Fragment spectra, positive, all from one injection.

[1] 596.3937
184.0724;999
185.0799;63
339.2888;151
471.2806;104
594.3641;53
A weak lead: PC 21:0;O, C29H58NO9P, [M+H]+. Retention 6.2 min.

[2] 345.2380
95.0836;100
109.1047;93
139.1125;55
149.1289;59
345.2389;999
Tentative composition C20H34NaO3+. This ion alone may not settle the call. Retention 7.3 min.

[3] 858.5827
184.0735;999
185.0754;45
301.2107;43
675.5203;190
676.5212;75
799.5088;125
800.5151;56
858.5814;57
Tentative composition C48H84NNaO8P+. The selected precursor is its M+2 isotope peak. Retention 7.5 min.

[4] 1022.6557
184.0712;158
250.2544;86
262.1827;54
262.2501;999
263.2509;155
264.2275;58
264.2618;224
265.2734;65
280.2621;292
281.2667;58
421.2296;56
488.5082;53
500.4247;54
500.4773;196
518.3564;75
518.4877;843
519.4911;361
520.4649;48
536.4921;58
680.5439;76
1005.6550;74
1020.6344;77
Ion formula C52H96NO18+; adduct and structure open. Class: Sphingolipids. Retention 7.8 min.

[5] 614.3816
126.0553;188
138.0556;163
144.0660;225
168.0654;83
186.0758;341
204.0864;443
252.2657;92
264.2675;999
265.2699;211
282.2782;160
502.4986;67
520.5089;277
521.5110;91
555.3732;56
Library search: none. Candidate ion formulas, none certain: C39H52NO5+ (score 0.13, explains 63%). By mass alone: 144.0660 C6H10NO3+, 138.0556 C7H8NO2+. Retention 7.9 min.

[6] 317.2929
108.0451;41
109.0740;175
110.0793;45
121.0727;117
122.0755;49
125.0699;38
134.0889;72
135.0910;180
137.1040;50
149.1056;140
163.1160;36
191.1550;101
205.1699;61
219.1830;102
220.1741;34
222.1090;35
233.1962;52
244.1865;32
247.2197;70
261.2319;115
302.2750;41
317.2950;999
Tentative composition C21H37N2+. Retention 8.3 min.

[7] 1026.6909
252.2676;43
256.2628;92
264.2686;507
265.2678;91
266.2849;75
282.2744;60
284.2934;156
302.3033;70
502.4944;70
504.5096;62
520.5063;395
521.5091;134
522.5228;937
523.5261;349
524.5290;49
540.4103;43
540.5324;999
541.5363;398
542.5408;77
Ion formula C52H100NO18+; adduct and structure open. Some main peaks are unassigned, so the spectrum may be mixed. Retention 8.3 min.

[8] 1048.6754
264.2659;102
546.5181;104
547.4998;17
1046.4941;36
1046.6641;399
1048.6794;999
Ion formula C52H99NNaO18+; adduct and structure open. This ion alone may not settle the call. Retention 8.3 min.

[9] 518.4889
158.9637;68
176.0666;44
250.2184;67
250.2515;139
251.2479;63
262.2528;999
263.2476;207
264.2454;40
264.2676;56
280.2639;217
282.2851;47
A weak lead: Cer 34:2;O2, C34H65NO3, [M+H-H2O]+. A better scan would help confirm this. Retention 9.0 min.

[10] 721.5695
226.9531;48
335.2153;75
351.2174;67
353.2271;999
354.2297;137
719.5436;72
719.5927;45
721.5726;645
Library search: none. Candidate ion formulas, none certain: C42H77N2O7+ (score 0.21, explains 71%). Retention 10.5 min.

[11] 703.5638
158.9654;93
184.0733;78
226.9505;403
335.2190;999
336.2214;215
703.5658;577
Tentative composition C45H76NaO4+. A better scan would help confirm this. Retention 12.1 min.

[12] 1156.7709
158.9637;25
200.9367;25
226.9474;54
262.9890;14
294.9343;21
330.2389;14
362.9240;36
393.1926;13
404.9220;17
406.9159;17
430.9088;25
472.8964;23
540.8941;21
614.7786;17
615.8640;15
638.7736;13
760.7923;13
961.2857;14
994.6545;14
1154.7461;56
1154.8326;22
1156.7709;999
Tentative composition C60H111NNaO18+. This ion alone may not settle the call. Retention 12.1 min.

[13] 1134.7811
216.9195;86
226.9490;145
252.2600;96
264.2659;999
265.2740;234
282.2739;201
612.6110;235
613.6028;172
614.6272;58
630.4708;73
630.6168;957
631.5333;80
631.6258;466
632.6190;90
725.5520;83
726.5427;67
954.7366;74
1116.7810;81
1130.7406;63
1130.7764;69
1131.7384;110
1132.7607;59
Tentative composition C60H112NO18+. Some main peaks are unassigned, so the spectrum may be mixed. Retention 12.1 min.

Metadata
Source given for the study: animalia
Acquired on: maXis
Preparation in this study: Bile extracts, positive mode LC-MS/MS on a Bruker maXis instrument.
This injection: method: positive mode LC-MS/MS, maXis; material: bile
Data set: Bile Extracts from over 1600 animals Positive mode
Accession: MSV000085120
